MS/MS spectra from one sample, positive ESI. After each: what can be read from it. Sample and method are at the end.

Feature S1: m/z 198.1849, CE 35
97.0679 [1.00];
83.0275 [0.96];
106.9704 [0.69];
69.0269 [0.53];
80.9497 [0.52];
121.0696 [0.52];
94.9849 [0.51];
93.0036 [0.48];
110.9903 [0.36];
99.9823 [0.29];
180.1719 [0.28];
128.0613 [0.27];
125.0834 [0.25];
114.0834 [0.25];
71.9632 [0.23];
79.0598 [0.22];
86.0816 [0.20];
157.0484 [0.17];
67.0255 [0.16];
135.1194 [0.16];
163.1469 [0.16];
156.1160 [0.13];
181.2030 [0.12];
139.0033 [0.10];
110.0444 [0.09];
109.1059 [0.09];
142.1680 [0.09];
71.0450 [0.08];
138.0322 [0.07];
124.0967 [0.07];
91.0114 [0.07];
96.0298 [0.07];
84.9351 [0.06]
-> Ion formula probably C12H24NO+. Some main peaks are unassigned, so the spectrum may be mixed. RT 82.7 min.

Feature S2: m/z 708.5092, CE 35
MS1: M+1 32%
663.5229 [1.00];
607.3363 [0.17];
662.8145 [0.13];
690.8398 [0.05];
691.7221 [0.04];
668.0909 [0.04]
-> Ranked ion formulas (unconfirmed): C37H76NO7P2+ (35% of fragment height). RT 82.7 min.

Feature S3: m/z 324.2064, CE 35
268.1833 [1.00] C19H24O+•;
212.1750 [0.03]
-> Ion formula probably C20H26N3O+. RT 82.9 min.

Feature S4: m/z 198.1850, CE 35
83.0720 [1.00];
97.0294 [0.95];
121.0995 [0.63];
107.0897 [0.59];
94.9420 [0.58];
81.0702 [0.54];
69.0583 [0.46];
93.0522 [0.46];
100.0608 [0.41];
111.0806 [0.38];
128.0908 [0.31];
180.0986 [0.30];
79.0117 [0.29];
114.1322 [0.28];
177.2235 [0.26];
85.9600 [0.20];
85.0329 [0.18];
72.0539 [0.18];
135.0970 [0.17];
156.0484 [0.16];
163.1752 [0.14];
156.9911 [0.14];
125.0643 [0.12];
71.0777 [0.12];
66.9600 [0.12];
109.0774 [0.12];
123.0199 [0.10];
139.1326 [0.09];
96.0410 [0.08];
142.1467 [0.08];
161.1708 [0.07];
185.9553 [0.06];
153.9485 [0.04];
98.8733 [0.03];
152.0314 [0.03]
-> Ion formula probably C12H24NO+. Some main peaks are unassigned, so the spectrum may be mixed. RT 83.1 min.

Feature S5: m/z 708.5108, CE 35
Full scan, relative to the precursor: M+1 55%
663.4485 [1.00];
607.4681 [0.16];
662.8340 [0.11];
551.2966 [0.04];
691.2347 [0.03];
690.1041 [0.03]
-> Ranked ion formulas (unconfirmed): C37H76NO7P2+ (46% of fragment height). RT 83.1 min.

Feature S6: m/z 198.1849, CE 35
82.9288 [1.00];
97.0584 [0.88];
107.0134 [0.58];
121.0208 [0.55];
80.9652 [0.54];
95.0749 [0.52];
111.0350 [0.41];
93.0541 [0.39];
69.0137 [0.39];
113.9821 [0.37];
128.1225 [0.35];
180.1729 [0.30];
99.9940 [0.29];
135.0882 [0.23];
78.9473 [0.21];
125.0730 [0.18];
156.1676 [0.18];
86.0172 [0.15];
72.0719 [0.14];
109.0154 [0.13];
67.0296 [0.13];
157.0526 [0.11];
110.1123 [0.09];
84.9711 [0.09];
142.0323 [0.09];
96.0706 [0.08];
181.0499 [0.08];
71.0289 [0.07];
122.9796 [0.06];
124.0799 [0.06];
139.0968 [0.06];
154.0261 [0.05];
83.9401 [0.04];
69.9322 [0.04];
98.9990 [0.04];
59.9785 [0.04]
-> Ion formula probably C12H24NO+. Some main peaks are unassigned, so the spectrum may be mixed. RT 83.1 min.

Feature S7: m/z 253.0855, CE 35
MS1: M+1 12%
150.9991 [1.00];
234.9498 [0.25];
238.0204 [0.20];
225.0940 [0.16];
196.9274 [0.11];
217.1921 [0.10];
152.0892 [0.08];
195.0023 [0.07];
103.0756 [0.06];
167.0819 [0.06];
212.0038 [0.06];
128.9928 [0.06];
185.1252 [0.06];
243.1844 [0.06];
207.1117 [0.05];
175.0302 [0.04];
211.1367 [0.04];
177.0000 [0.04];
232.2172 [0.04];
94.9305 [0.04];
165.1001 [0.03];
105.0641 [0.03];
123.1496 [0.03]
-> Low-mass fragments fit 103.0756 C5H11O2+. RT 83.2 min.

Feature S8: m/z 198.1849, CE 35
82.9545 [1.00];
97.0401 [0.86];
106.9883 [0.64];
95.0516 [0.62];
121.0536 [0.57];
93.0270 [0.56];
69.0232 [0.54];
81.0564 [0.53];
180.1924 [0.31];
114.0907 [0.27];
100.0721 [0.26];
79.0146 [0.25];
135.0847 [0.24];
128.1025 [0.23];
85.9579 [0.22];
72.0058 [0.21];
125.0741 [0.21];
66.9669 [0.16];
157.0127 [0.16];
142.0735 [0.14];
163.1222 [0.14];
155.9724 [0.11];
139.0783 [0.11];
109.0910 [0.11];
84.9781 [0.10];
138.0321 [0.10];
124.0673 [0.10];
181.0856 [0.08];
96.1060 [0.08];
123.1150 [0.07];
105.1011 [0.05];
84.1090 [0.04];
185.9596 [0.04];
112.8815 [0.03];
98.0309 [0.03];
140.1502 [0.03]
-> Ion formula probably C12H24NO+. Some main peaks are unassigned, so the spectrum may be mixed. RT 83.5 min.

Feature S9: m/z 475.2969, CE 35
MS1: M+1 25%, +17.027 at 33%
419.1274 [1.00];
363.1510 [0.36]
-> Ion formula probably C28H44O4P+. A better scan would help confirm this. Some main peaks are unassigned, so the spectrum may be mixed. RT 83.6 min.

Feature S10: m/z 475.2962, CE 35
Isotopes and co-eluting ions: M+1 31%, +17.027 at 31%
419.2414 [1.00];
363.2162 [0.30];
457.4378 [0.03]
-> C28H44O4P+; most likely C28H43O4P as [M+H]+. No structure assigned. Some main peaks are unassigned, so the spectrum may be mixed. RT 83.7 min.

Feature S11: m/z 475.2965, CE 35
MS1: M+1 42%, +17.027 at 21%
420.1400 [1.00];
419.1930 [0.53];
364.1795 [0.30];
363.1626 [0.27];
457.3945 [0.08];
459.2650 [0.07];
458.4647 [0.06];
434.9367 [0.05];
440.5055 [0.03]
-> Ion formula probably C28H44O4P+. A better scan would help confirm this. Some main peaks are unassigned, so the spectrum may be mixed. RT 83.8 min.

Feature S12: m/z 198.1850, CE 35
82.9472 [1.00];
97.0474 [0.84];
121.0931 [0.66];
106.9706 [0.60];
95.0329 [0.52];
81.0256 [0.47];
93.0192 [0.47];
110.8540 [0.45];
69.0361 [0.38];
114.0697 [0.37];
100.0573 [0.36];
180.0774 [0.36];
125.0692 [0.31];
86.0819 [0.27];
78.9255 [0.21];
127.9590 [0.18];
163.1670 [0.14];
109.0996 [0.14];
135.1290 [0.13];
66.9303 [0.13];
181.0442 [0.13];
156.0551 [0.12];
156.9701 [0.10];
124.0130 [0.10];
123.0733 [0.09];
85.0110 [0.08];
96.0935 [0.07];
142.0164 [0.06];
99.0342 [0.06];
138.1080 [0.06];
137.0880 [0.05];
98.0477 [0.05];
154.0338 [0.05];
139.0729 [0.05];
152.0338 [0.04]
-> Ion formula probably C12H24NO+. A better scan would help confirm this. Some main peaks are unassigned, so the spectrum may be mixed. RT 83.9 min.

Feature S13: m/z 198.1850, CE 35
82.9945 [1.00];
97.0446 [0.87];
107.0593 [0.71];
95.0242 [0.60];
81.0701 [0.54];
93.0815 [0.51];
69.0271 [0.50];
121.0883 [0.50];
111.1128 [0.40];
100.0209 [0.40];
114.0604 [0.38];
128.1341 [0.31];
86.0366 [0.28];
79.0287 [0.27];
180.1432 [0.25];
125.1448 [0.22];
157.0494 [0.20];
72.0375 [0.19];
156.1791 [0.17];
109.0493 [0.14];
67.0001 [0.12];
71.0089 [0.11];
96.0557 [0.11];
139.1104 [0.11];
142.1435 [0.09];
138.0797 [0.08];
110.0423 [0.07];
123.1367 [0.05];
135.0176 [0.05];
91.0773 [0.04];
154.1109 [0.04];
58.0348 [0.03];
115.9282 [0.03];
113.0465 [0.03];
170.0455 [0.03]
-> Ion formula probably C12H24NO+. Some main peaks are unassigned, so the spectrum may be mixed. RT 83.9 min.

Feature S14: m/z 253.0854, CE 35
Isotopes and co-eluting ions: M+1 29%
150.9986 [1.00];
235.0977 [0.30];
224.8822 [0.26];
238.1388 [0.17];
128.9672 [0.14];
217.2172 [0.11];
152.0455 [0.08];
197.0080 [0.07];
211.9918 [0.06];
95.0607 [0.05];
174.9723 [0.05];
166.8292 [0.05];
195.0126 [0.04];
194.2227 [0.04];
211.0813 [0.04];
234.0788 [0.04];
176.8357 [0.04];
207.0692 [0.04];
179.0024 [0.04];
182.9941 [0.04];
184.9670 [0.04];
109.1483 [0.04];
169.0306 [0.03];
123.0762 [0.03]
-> Low-mass fragments fit 95.0607 C5H7N2+. RT 84.1 min.

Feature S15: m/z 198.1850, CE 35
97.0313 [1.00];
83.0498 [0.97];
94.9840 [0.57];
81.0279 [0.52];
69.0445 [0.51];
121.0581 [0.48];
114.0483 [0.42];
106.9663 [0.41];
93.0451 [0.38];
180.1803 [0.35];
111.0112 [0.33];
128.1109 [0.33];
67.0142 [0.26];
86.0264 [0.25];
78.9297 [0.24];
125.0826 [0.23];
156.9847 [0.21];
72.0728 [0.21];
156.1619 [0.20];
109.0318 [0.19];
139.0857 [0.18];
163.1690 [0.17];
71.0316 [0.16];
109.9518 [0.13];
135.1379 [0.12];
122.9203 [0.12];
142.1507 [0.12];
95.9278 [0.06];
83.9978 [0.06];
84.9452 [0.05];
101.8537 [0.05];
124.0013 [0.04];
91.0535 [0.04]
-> Ion formula probably C12H24NO+. Some main peaks are unassigned, so the spectrum may be mixed. RT 84.3 min.

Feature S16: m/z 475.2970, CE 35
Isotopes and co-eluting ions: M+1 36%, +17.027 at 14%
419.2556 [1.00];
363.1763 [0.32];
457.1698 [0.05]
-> Ion formula probably C28H44O4P+. Some main peaks are unassigned, so the spectrum may be mixed. RT 84.5 min.

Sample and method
MS platform: LTQ-FT (Thermo Fisher Scientific)
This injection: a blank or control run
Data set: LC-MS analysis of parsley
Accession: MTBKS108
